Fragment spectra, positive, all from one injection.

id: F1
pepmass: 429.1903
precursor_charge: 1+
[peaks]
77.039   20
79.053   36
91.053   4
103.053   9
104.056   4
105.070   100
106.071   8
Low-mass fragments fit 77.039 C6H5+. Ranked ion formulas (unconfirmed): C25H25N4O3+ (score 0.08, explains 84%). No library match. Eluted at 133 s.

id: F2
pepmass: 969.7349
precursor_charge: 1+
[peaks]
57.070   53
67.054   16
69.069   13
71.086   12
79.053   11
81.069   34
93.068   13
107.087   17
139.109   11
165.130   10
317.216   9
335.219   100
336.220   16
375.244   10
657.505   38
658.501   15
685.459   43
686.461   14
Assigned ions: 685.459 C39H66NaO8+, 81.069 C6H9+, 57.070 C4H9+. Best ion formula, uncertain: C57H102NaO10+. Eluted at 176 s.

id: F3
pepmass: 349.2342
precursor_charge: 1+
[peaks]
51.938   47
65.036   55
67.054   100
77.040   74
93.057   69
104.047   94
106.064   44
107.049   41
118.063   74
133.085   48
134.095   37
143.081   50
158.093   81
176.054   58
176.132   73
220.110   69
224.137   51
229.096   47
Low-mass fragments fit 67.054 C5H7+. No formula scored well. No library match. Eluted at 154 s.

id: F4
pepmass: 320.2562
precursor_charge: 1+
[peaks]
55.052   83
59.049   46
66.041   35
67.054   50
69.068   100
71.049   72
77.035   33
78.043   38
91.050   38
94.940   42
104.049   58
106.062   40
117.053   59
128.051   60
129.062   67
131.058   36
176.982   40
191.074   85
Low-mass fragments fit 117.053 C5H9O3+, 67.054 C5H7+, 59.049 C3H7O+. No formula scored well. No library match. Eluted at 155 s.

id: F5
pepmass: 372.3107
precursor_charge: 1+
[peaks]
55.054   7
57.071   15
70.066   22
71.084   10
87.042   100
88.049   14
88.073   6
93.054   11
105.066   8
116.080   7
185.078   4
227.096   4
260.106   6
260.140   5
Best ion formula, uncertain: C21H42NO4+. (p = 0.79). Eluted at 142 s.

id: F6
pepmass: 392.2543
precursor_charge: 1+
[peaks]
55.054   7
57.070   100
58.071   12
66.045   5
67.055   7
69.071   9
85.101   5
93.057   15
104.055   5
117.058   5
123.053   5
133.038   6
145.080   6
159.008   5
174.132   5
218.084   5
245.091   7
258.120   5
Best ion formula, uncertain: C21H39KNO3+. Another ion of the same compound would help confirm this. (p = 0.81). Eluted at 135 s.

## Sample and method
Source: Antarctic bacteria
MS platform: Agilent QTOF
Project: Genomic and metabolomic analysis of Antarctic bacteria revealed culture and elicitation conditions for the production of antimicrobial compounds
